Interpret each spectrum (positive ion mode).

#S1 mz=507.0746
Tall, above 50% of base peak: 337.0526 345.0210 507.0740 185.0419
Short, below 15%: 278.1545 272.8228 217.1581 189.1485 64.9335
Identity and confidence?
[M+Na]+ of C20H20O14; a weak lead is O=C(Oc1cc(C(=O)OC2OC(CO)C(O)C(O)C2O)cc(O)c1O)c1cc(O)c(O)c(O)c1 or something close to it. Likely class: Tannins. (p = 0.51). Elutes at 150 s.
Assigned peaks: 185.0419: C6H10NaO5+ | 337.0526: C13H14NaO9+ | 345.0210: C14H10NaO9+ | 507.0740: precursor

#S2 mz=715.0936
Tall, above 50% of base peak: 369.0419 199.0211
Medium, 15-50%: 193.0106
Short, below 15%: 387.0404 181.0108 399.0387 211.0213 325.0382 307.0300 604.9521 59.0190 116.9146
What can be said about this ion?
Formula candidates: C19H33NaO25P+, score 0.42; C30H28NaO17S+, score 0.08. Elutes at 152 s.

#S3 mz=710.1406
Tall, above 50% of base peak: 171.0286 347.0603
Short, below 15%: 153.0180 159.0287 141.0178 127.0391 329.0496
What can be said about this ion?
Formula candidates: C26H32NO22+, score 0.71. Under C26H32NO22+: fragments: 347.0603 C13H15O11+, 171.0286 C7H7O5+, 159.0287 C6H7O5+, 153.0180 C7H5O4+, 141.0178 C6H5O4+, 127.0391 C6H7O3+. Elutes at 151 s.

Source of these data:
Organism: Euphorbia milii var. splendens
MS platform: Orbitrap Fusion
This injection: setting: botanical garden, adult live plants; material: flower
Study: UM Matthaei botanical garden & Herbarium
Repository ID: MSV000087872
